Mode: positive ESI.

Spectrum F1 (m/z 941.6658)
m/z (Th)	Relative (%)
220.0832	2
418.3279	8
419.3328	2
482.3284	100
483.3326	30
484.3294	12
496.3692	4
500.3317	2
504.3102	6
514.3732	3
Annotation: Ion C50H98N2NaO8S2+, likely [2M+Na]+ of C25H49NO4S; structure open. This ion alone may not settle the call. tR 532 s.
Peak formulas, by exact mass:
418.3279 = C24H45NNaO3+
482.3284 = C27H48NO4S+
484.3294 = C23H50NO7S+

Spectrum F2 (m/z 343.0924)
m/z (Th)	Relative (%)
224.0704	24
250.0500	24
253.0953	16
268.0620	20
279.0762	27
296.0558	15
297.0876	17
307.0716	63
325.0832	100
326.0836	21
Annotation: Ion C17H15N2O6+, likely [M+H]+ of C17H14N2O6; structure open. tR 179 s.

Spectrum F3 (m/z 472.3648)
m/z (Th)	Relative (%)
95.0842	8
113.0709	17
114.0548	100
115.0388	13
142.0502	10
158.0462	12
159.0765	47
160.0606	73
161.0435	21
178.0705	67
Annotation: Best ion formula, uncertain: C26H50NO6+. tR 528 s.
Peak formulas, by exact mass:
114.0548 = C5H8NO2+
115.0388 = C5H7O3+
142.0502 = C6H8NO3+
160.0606 = C6H10NO4+
161.0435 = C6H9O5+
178.0705 = C6H12NO5+

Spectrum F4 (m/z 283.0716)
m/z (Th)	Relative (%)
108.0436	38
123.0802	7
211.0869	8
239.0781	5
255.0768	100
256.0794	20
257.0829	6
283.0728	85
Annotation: Precursor loses CO to 255.0768. Small ions: 123.0802 C8H11O+. tR 250 s.

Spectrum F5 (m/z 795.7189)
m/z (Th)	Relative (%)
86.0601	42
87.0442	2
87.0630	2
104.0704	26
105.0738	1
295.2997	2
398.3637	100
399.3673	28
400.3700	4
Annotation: The ion is C48H95N2O6+. A better scan would help confirm this. tR 558 s.
Peak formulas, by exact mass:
86.0601 = C4H8NO+
104.0704 = C4H10NO2+
398.3637 = C27H46N2+•

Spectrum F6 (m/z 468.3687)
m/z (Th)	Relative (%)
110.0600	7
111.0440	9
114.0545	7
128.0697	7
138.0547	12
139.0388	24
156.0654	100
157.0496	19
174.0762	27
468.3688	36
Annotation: Best ion formula, uncertain: C27H50NO5+. A better scan would help confirm this. tR 560 s.
Peak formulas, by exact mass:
110.0600 = C6H8NO+
111.0440 = C6H7O2+
114.0545 = C5H8NO2+
128.0697 = C6H10NO2+
138.0547 = C7H8NO2+
139.0388 = C7H7O3+
156.0654 = C7H10NO3+
157.0496 = C7H9O4+
174.0762 = C7H12NO4+
468.3688 = C27H50NO5+ (precursor)

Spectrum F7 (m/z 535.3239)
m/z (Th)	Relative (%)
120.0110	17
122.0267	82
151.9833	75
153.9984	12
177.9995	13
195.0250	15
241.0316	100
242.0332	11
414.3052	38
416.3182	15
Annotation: The ion is C26H51N2O5S2+. Likely class: Carboxylic acids and derivatives. tR 482 s.
Peak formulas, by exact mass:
120.0110 = C3H6NO2S+
122.0267 = C3H8NO2S+
151.9833 = C3H6NO2S2+
153.9984 = C3H8NO2S2+
177.9995 = C5H8NO2S2+
416.3182 = C23H46NO3S+

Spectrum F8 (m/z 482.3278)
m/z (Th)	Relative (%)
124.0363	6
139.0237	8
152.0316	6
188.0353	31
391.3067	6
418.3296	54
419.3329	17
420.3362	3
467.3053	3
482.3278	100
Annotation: Ion C25H49NNaO4S+, likely [M+Na]+ of C25H49NO4S; structure open. tR 530 s.
Candidates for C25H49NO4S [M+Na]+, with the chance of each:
CCCCCCCCCCCCCCCCCCCC(=O)NC(CCS(C)=O)C(=O)O (in silico) (13%)
other (87%)
Peak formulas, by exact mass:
124.0363 = C4H7NNaO2+
152.0316 = C5H7NNaO3+
188.0353 = C5H11NNaO3S+
418.3296 = C24H45NNaO3+
482.3278 = C25H49NNaO4S+ (precursor)

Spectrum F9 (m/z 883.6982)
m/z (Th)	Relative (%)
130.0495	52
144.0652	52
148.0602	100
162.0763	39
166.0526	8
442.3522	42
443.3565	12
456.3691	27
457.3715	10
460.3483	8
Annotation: Ion C50H95N2O10+, likely [2M+H]+ of C25H47NO5; structure open. This ion alone may not settle the call. tR 532 s.
Peak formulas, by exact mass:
130.0495 = C5H8NO3+
144.0652 = C6H10NO3+
148.0602 = C5H10NO4+
162.0763 = C6H12NO4+
442.3522 = C25H48NO5+
456.3691 = C26H50NO5+

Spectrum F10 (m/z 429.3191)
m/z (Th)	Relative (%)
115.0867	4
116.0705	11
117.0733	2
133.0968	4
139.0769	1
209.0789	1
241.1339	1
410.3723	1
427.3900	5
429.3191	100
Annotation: Small ions: 133.0968 C5H13N2O2+, 116.0705 C5H10NO2+, 115.0867 C5H11N2O+. tR 469 s.

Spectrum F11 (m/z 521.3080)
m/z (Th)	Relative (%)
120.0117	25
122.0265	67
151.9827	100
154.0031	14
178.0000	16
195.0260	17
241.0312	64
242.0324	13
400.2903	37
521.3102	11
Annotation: [M+H]+ of C25H48N2O5S2; probably CCCCCCCCCCCCCCCCCCC(=O)NC(CSSCC(N)C(=O)O)C(=O)O or a near isomer. tR 463 s.
Candidates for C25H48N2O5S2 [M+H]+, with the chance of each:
CCCCCCCCCCCCCCCCCCC(=O)NC(CSSCC(N)C(=O)O)C(=O)O (71%)
other (29%)
Peak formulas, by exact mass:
120.0117 = C3H6NO2S+
122.0265 = C3H8NO2S+
151.9827 = C3H6NO2S2+
521.3102 = C25H49N2O5S2+ (precursor)

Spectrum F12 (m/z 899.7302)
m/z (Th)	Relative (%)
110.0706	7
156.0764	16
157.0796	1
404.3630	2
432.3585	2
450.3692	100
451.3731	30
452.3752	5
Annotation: [2M+H]+ of C26H47N3O3; a weak lead is His-C20:0, CCCCCCCCCCCCCCCCCCCC(=O)NC(Cc1ncc[nH]1)C(=O)O or something close to it. This ion alone may not settle the call. tR 450 s.
Peak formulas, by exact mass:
110.0706 = C5H8N3+
156.0764 = C6H10N3O2+
450.3692 = C26H48N3O3+

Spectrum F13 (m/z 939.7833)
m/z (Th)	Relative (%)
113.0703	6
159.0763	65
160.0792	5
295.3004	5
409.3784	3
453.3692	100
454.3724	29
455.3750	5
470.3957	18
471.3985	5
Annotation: Ion C52H103N6O8+, likely [2M+H]+ of C26H51N3O4; structure open. This ion alone may not settle the call. tR 519 s.
Peak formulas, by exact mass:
113.0703 = C5H9N2O+
159.0763 = C6H11N2O3+

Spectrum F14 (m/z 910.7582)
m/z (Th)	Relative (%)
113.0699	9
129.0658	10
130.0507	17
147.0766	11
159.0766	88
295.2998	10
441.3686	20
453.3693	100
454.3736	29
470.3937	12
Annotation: Small ions: 159.0766 C6H11N2O3+, 147.0766 C5H11N2O3+, 129.0658 C5H9N2O2+. tR 523 s.

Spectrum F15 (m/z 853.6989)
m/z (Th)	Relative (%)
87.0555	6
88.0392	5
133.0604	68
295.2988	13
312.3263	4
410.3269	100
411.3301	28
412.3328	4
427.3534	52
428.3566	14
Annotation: Ion C48H93N4O8+, likely [2M+H]+ of C24H46N2O4; structure open. This ion alone may not settle the call. tR 525 s.
Peak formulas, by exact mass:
87.0555 = C3H7N2O+
88.0392 = C3H6NO2+
133.0604 = C4H9N2O3+
295.2988 = C20H39O+
312.3263 = C20H42NO+
410.3269 = C24H44NO4+
427.3534 = C24H47N2O4+

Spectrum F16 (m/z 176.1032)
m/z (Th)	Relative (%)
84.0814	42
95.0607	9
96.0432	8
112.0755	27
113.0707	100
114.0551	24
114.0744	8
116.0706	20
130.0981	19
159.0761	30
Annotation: [M+H]+ of C6H13N3O3, probably Citrulline, NC(=O)NCCCC(N)C(=O)O. tR 28 s.
Candidates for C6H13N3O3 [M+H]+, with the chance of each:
Citrulline, NC(=O)NCCCC(N)C(=O)O (79%)
other (21%)
Peak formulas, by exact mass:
84.0814 = C5H10N+
95.0607 = C5H7N2+
113.0707 = C5H9N2O+
114.0551 = C5H8NO2+
116.0706 = C5H10NO2+
130.0981 = C5H12N3O+
159.0761 = C6H11N2O3+

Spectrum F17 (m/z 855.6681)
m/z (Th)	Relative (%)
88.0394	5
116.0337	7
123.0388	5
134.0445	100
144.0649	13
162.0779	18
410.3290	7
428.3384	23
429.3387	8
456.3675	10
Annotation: Ion C48H91N2O10+, likely [2M+H]+ of C24H45NO5; structure open. This ion alone may not settle the call. tR 534 s.
Peak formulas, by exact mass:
88.0394 = C3H6NO2+
116.0337 = C4H6NO3+
134.0445 = C4H8NO4+
144.0649 = C6H10NO3+
162.0779 = C9H10N2O+•
428.3384 = C27H44N2O2+•
456.3675 = C26H50NO5+

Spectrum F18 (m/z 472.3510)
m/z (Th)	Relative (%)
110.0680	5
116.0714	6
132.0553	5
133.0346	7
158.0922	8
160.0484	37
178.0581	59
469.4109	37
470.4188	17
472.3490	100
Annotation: [M+Na]+ of C26H47N3O3; probably His-C20:0, CCCCCCCCCCCCCCCCCCCC(=O)NC(Cc1ncc[nH]1)C(=O)O or a near isomer. tR 449 s.
Candidates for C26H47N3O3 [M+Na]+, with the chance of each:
His-C20:0, CCCCCCCCCCCCCCCCCCCC(=O)NC(Cc1ncc[nH]1)C(=O)O (22%)
2-(icosanoylamino)-3-(1H-imidazol-5-yl)propanoic acid, CCCCCCCCCCCCCCCCCCCC(=O)NC(Cc1cnc[nH]1)C(=O)O (in silico) (3%)
other (75%)
Peak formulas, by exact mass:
110.0680 = C3H9N3Na+
116.0714 = C5H10NO2+
132.0553 = C7H6N3+
158.0922 = C6H12N3O2+
160.0484 = C6H7N3NaO+
178.0581 = C6H9N3NaO2+
472.3490 = C26H47N3NaO3+ (precursor)

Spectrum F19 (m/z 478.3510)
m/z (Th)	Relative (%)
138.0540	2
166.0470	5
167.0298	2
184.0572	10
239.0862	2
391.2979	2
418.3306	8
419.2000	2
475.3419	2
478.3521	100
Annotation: Ion C26H49NNaO5+, likely [M+Na]+ of C26H49NO5; structure open. tR 535 s.
Candidates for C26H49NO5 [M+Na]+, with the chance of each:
aminoadipic-acid-C20:0, CCCCCCCCCCCCCCCCCCCC(=O)NC(CCCC(=O)O)C(=O)O (in silico) (11%)
2-(henicosanoylamino)pentanedioic acid, CCCCCCCCCCCCCCCCCCCCC(=O)NC(CCC(=O)O)C(=O)O (in silico) (4%)
other (85%)
Peak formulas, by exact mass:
138.0540 = C7H8NO2+
166.0470 = C6H9NNaO3+
184.0572 = C6H11NNaO4+
418.3306 = C26H44NO3+
478.3521 = C26H49NNaO5+ (precursor)

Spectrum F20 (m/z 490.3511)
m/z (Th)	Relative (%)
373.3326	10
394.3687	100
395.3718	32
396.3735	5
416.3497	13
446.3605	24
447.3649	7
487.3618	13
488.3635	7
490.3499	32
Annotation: Best ion formula, uncertain: C27H49NNaO5+. This ion alone may not settle the call. tR 561 s.

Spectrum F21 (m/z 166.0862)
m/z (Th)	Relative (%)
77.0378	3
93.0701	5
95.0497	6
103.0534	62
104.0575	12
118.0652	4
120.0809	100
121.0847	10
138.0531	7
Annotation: [M+H]+ of C9H11NO2, probably Phenylalanine, NC(Cc1ccccc1)C(=O)O. tR 50 s.
Candidates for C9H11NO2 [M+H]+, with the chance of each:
Phenylalanine, NC(Cc1ccccc1)C(=O)O (88%)
other (12%)
Peak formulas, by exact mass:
93.0701 = C7H9+
95.0497 = C6H7O+
103.0534 = C8H7+
120.0809 = C8H10N+ phenylalanine immonium

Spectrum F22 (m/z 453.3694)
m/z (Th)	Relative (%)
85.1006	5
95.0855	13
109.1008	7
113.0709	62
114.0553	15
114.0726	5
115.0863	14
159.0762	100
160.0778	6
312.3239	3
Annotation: Best ion formula, uncertain: C26H49N2O4+. tR 519 s.
Peak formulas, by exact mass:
85.1006 = C6H13+
95.0855 = C7H11+
109.1008 = C8H13+
113.0709 = C5H9N2O+
114.0553 = C5H8NO2+
115.0863 = C5H11N2O+
159.0762 = C6H11N2O3+

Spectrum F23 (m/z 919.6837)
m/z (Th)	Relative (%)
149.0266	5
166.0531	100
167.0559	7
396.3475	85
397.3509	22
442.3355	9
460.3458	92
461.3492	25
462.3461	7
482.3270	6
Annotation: Ion C50H99N2O8S2+, likely [2M+H]+ of C25H49NO4S; structure open. This ion alone may not settle the call. tR 530 s.
Peak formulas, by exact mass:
149.0266 = C5H9O3S+
166.0531 = C5H12NO3S+
396.3475 = C24H46NO3+
442.3355 = C25H48NO3S+
460.3458 = C25H50NO4S+
482.3270 = C30H44NO4+

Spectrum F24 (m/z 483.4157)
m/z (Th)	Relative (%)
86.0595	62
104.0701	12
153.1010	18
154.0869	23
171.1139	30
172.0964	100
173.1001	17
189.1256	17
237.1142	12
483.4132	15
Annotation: Best ion formula, uncertain: C28H55N2O4+. tR 538 s.
Peak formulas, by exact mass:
86.0595 = C4H8NO+
104.0701 = C4H10NO2+
153.1010 = C8H13N2O+
154.0869 = C8H12NO2+
172.0964 = C8H14NO3+
483.4132 = C28H55N2O4+ (precursor)

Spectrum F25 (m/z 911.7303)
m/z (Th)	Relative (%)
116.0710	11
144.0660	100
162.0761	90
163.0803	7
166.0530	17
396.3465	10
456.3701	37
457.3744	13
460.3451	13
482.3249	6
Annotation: Ion C52H99N2O10+, likely [2M+H]+ of C26H49NO5; structure open. This ion alone may not settle the call. tR 535 s.
Peak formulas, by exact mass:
116.0710 = C5H10NO2+
144.0660 = C6H10NO3+
162.0761 = C6H12NO4+
166.0530 = C11H6N2+•
396.3465 = C24H46NO3+
456.3701 = C29H48N2O2+•
460.3451 = C31H44N2O+•
482.3249 = C30H44NO4+

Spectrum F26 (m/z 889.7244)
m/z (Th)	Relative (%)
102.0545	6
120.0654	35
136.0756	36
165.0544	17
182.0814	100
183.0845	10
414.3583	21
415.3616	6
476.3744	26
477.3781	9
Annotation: Small ions: 136.0756 C8H10NO+, 120.0654 C4H10NO3+, 102.0545 C4H8NO2+. tR 548 s.

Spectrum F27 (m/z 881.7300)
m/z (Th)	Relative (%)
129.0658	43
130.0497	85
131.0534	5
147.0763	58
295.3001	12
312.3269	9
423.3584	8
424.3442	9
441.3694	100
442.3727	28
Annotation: Ion C50H97N4O8+, likely [2M+H]+ of C25H48N2O4; structure open. This ion alone may not settle the call. tR 522 s.
Peak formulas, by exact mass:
129.0658 = C5H9N2O2+
130.0497 = C5H8NO3+
147.0763 = C5H11N2O3+
423.3584 = C25H47N2O3+
441.3694 = C25H49N2O4+

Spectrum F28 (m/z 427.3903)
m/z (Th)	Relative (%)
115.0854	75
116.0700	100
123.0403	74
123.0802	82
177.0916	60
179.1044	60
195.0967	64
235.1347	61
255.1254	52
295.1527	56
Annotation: The ion is C25H51N2O3+. A better scan would help confirm this. Much of the strong signal is not assigned to this ion. tR 473 s.

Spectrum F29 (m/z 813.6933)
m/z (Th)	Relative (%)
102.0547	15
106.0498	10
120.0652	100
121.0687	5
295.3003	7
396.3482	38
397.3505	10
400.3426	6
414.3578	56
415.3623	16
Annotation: Small ions: 120.0652 C4H10NO3+, 106.0498 C3H8NO3+, 102.0547 C4H8NO2+. tR 539 s.

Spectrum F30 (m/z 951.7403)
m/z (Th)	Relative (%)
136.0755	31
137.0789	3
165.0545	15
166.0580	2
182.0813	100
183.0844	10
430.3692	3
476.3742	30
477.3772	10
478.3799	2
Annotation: Ion C58H99N2O8+, likely [2M+H]+ of C29H49NO4; structure open. This ion alone may not settle the call. tR 549 s.
Peak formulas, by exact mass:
136.0755 = C8H10NO+
165.0545 = C9H9O3+
182.0813 = C9H12NO3+
476.3742 = C29H50NO4+

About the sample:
Acquired on: maXis
Method: LC-MS/MS positive mode, maXis Q-ToF
Material: synthetic N-acyl amide mixture from C20:0 fatty acid
Run type: standard
Study: Synthetic mixtures of acyl amides
Keywords: acyl amides, lipid
